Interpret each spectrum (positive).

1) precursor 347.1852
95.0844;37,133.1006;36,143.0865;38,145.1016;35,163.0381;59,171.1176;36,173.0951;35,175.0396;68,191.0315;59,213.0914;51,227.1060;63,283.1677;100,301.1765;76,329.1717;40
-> Best ion formula, uncertain: C20H27O5+. A better scan would help confirm this. Estimated probability 0.86. Retention 3.8 min.
Assigned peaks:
  m/z 95.0844 C7H11+
  m/z 133.1006 C10H13+
  m/z 163.0381 C9H7O3+
  m/z 173.0951 C12H13O+
  m/z 227.1060 C15H15O2+
  m/z 283.1677 C19H23O2+ (loss of CH2O2 + H2O)
  m/z 301.1765 C19H25O3+ (loss of CH2O2)
  m/z 329.1717 C20H25O4+ (loss of H2O)

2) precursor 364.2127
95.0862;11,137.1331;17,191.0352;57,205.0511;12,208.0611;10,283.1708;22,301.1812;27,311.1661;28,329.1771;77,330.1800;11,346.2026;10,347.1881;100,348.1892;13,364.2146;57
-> Reads as metal adduct ion. Estimated probability 0.55. Retention 3.8 min.

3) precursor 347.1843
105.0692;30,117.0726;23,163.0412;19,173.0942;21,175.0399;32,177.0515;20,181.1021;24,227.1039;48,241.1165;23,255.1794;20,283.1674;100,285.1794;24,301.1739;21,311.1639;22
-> Ion C20H27O5+, likely [M+H]+ of C20H26O5; structure open. Much of the strong signal is not assigned to this ion. Retention 3.9 min.

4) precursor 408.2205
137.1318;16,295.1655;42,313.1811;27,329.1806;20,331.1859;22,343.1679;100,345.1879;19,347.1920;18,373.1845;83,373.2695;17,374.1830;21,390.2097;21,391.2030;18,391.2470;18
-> Precursor loses H2O to 390.2097. Small ions: 137.1318 C10H17+. Formula: undetermined. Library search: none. Retention 3.8 min.

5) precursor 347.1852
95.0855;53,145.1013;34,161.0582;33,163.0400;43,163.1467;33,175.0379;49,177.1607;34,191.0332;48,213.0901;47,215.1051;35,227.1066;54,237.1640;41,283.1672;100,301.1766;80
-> Likely calcium adduct ion: CaC17H32O3Na+. Estimated probability 0.55. Retention 3.8 min.

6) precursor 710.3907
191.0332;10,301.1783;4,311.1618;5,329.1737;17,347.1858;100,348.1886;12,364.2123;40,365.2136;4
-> Best ion formula, uncertain: C41H52N5O6+. Estimated probability 0.56. Retention 3.8 min.
Assigned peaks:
  m/z 301.1783 C19H25O3+
  m/z 311.1618 C20H23O3+

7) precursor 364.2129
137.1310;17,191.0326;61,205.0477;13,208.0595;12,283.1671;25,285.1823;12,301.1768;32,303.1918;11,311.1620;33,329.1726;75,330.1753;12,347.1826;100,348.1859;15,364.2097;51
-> Reads as metal adduct ion. Estimated probability 0.55. Retention 3.9 min.

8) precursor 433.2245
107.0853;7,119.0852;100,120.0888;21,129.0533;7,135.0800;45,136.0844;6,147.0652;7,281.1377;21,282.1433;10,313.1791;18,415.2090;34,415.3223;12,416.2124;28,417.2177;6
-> Small ions: 135.0800 C9H11O+, 119.0852 C9H11+, 107.0853 C8H11+. Formula: undetermined. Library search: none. Retention 3.9 min.

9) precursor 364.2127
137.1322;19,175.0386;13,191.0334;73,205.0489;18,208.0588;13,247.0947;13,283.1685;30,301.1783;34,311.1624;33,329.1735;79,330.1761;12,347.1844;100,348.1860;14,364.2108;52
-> Reads as metal adduct ion. Estimated probability 0.55. Retention 3.8 min.

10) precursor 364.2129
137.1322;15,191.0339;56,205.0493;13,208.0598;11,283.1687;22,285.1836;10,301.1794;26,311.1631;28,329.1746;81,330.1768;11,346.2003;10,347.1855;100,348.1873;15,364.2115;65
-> Reads as metal adduct ion. Estimated probability 0.55. Retention 3.9 min.

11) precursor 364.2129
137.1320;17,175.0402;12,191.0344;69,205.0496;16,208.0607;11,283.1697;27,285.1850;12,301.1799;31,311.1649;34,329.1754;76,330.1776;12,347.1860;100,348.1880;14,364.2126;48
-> Reads as metal adduct ion. Estimated probability 0.55. Retention 3.8 min.

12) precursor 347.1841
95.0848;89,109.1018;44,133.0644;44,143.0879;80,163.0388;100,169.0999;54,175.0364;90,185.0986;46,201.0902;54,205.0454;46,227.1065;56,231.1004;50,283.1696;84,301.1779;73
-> Composition C20H27O5+; not identified further. Retention 3.8 min.

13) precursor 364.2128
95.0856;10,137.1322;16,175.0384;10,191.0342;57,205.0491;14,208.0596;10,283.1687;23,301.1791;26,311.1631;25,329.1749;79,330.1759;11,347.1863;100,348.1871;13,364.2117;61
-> Reads as metal adduct ion. Estimated probability 0.55. Retention 3.8 min.

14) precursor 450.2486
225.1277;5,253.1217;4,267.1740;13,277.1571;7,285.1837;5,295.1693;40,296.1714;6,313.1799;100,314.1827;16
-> Best ion formula, uncertain: C24H36NO7+. A better scan would help confirm this. Estimated probability 0.85. Retention 3.8 min.
Assigned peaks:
  m/z 285.1837 C19H25O2+
  m/z 313.1799 C23H23N+•

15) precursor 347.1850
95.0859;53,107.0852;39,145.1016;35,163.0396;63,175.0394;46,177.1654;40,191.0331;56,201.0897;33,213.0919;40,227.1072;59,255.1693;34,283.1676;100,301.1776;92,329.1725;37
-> Composition C20H27O5+; not identified further. A better scan would help confirm this. Estimated probability 0.90. Retention 3.8 min.
Assigned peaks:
  m/z 95.0859 C7H11+
  m/z 107.0852 C8H11+
  m/z 191.0331 C10H7O4+
  m/z 201.0897 C13H13O2+
  m/z 283.1676 C19H23O2+ (loss of CH2O2 + H2O)
  m/z 301.1776 C19H25O3+ (loss of CH2O2)
  m/z 329.1725 C20H25O4+ (loss of H2O)

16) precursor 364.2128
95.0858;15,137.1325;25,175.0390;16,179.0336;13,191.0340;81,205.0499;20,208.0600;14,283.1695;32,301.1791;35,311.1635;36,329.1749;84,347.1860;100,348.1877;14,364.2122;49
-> Reads as metal adduct ion. Estimated probability 0.55. Retention 3.8 min.

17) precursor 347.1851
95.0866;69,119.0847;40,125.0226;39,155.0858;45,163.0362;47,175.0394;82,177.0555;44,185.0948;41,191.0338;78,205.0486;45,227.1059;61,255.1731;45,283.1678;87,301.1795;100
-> Likely calcium adduct ion: CaC17H32O3Na+. Estimated probability 0.55. Retention 3.8 min.

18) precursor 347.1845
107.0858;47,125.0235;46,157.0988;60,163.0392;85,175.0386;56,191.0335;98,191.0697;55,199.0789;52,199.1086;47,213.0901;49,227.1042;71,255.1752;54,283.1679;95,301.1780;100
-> Ion C20H27O5+, likely [M+H]+ of C20H26O5; structure open. Retention 3.9 min.

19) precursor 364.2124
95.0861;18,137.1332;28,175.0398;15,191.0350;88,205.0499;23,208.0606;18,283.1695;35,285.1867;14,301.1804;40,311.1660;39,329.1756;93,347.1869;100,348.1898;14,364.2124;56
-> Reads as metal adduct ion. Estimated probability 0.55. Retention 3.8 min.

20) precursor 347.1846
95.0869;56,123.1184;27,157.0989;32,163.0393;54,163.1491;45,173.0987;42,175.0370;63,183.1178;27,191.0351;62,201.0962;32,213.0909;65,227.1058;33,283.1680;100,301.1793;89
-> Composition C20H27O5+; not identified further. A better scan would help confirm this. Retention 3.8 min.

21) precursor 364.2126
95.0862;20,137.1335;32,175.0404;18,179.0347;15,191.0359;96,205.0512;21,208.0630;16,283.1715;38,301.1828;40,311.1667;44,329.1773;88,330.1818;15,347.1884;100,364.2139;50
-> Reads as metal adduct ion. Estimated probability 0.55. Retention 3.8 min.

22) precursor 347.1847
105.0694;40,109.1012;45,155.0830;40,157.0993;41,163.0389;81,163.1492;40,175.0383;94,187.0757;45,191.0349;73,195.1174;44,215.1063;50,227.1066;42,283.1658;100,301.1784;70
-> Composition C20H27O5+; not identified further. A better scan would help confirm this. Retention 3.9 min.

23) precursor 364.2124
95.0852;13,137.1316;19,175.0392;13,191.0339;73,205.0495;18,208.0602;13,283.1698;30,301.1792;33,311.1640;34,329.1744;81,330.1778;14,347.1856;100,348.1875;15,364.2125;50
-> Reads as metal adduct ion. Estimated probability 0.55. Retention 3.8 min.

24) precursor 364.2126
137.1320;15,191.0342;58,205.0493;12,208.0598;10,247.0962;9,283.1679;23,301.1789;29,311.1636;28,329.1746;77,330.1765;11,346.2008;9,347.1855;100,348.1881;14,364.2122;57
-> Reads as metal adduct ion. Estimated probability 0.55. Retention 3.8 min.

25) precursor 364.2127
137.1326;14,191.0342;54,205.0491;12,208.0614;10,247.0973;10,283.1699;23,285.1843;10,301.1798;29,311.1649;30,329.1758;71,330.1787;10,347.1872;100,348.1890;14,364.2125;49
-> Reads as metal adduct ion. Estimated probability 0.55. Retention 3.9 min.

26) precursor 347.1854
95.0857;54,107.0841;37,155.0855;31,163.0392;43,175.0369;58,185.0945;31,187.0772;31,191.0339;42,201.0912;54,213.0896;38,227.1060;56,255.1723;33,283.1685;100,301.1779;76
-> Likely calcium adduct ion: CaC17H32O3Na+. Estimated probability 0.55. Retention 3.8 min.

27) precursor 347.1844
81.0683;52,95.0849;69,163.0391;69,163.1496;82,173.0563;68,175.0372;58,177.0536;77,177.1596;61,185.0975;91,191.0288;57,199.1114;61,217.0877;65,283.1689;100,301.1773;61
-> Composition C20H27O5+; not identified further. Retention 3.9 min.

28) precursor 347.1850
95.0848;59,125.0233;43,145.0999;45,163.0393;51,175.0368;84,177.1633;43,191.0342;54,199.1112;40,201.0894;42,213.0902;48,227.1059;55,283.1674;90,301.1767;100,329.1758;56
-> Likely calcium adduct ion: CaC17H32O3Na+. Estimated probability 0.55. Retention 3.8 min.

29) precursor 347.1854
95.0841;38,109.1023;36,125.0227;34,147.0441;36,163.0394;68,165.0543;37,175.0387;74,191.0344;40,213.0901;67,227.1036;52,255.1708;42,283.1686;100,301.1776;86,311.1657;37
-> Likely calcium adduct ion: CaC17H32O3Na+. Estimated probability 0.55. Retention 3.8 min.

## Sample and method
Sample origin: Euphorbia abdelkuri
MS platform: maXis
Setting: botanical garden greenhouse
Method: LC-MS/MS reverse phase C18, ESI positive, qTOF maXis II
Material: whole plant, pooled specimens
Extract: ethyl acetate then acetonitrile
Dataset: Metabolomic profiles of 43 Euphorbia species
